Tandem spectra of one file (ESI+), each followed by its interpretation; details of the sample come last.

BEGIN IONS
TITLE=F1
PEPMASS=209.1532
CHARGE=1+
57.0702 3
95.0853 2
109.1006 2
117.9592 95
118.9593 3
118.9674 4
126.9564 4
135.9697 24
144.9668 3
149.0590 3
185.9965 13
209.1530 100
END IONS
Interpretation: Ion formula C13H21O2+; adduct and structure open. A better scan would help confirm this. Much of the strong signal is not assigned to this ion. Eluted at 153 s.

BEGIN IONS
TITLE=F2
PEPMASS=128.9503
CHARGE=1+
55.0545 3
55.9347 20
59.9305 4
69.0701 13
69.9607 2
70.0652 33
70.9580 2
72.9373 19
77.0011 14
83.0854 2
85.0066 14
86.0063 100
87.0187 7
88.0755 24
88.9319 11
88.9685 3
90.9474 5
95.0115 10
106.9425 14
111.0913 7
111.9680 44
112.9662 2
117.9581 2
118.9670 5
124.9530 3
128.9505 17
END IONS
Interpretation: Reads as inorganic or metal-containing ion. A better scan would help confirm this. Confidence 0.78. Eluted at 154 s.

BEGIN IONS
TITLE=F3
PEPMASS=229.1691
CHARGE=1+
57.0702 2 C4H9+
58.0655 2 C3H8N+
200.1296 3
229.1694 100 C15H21N2+ precursor
END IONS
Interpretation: Ion C15H21N2+, likely [M+H]+ of C15H20N2; structure open. Confidence 0.74. Eluted at 154 s.
Possible structures for C15H20N2 [M+H]+ (probability): 3-methyl-1-naphthalen-1-ylbutane-1,3-diamine, CC(C)(N)CC(N)c1cccc2ccccc12: 8%; 3,4-dipropylisoquinolin-6-amine, CCCc1ncc2ccc(N)cc2c1CCC: 4%; something else: 88%

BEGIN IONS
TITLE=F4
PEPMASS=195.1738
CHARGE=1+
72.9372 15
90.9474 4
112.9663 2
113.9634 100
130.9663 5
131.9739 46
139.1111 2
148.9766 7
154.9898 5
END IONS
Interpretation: Ion formula C13H23O+; adduct and structure open. A better scan would help confirm this. Much of the strong signal is not assigned to this ion. Eluted at 153 s.

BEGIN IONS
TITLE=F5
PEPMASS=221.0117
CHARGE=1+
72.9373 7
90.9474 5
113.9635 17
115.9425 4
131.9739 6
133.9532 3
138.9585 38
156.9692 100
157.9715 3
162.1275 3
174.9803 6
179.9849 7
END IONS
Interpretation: Reads as inorganic or metal-containing ion. Confidence 0.80. Eluted at 150 s.

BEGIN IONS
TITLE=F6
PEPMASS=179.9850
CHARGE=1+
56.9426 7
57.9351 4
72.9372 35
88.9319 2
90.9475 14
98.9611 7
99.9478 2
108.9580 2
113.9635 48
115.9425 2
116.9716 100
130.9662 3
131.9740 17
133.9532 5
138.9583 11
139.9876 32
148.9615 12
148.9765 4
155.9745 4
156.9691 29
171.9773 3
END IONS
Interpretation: Likely iron adduct ion: FeC5H6N3O+. Confidence 0.97. Eluted at 149 s.

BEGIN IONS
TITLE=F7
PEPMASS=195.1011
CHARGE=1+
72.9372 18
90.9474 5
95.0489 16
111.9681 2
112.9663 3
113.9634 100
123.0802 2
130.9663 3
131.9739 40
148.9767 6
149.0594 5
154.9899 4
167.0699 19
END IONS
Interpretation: Ion formula probably C11H15O3+. Much of the strong signal is not assigned to this ion. Eluted at 148 s.

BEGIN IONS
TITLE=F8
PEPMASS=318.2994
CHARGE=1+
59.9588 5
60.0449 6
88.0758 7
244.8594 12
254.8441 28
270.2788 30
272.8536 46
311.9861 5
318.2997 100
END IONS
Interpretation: Ion formula probably C18H40NO3+. Eluted at 149 s.

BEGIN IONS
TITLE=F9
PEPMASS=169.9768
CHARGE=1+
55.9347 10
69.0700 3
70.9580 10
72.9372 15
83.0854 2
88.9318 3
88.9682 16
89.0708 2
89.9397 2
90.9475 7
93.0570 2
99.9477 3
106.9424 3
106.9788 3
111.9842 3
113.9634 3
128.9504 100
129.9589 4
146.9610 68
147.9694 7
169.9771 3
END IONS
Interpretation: Reads as inorganic or metal-containing ion. Confidence 0.80. Eluted at 155 s.

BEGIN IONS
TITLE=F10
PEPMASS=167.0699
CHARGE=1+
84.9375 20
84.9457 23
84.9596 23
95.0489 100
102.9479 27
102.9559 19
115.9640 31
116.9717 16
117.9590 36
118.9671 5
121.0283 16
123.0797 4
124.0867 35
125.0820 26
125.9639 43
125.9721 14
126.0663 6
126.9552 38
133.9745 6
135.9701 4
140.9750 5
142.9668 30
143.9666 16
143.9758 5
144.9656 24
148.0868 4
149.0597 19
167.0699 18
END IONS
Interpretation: Tentatively 4-ethoxybenzoic acid, CCOc1ccc(C(=O)O)cc1 or a related isomer (C9H10O3, [M+H]+). Much of the strong signal is not assigned to this ion. Eluted at 149 s.

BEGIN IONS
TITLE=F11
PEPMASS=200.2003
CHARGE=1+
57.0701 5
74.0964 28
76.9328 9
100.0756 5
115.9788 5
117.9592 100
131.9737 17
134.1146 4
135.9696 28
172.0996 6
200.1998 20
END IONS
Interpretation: Ion C12H26NO+, likely [M+H]+ of C12H25NO; structure open. Eluted at 152 s.

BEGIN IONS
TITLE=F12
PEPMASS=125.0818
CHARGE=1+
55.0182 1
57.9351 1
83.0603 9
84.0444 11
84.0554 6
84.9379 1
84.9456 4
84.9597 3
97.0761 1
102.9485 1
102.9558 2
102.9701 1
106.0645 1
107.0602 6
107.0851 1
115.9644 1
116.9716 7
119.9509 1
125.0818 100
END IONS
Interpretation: Ion formula probably C5H9N4+. Eluted at 150 s.

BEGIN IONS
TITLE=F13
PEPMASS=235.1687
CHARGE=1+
57.0702 24 C4H9+
109.1006 1
123.0435 2 C7H7O2+
179.1063 32 C11H15O2+
180.1095 3
217.1945 1
235.1683 100 C15H23O2+ precursor
END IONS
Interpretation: Tentatively 3,5-Ditert-butyl-4-hydroxybenzaldehyde, CC(C)(C)c1cc(C=O)cc(C(C)(C)C)c1O or a related isomer (C15H22O2, [M+H]+). Confidence 0.59. Eluted at 153 s.
Possible structures for C15H22O2 [M+H]+ (probability): 3,5-Ditert-butyl-4-hydroxybenzaldehyde, CC(C)(C)c1cc(C=O)cc(C(C)(C)C)c1O: 44%; 3,5-Di-tert-butylsalicylaldehyde, CC(C)(C)c1cc(C=O)c(O)c(C(C)(C)C)c1: 6%; something else: 50%

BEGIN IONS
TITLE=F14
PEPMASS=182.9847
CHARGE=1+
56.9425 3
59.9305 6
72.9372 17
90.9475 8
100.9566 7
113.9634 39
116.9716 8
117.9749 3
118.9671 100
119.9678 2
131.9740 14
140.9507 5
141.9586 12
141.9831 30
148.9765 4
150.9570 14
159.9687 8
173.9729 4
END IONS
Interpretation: Reads as inorganic or metal-containing ion. Confidence 0.80. Eluted at 148 s.

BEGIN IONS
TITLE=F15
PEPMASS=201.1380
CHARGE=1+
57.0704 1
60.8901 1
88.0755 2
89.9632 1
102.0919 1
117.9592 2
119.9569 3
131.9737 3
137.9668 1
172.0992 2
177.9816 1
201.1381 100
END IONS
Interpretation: Ion formula probably C13H17N2+. A better scan would help confirm this. Eluted at 149 s.

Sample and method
Mass spectrometer: Q Exactive
Method: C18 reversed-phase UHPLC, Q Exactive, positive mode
Run type: blank
Study: SEED - Rat Cecum
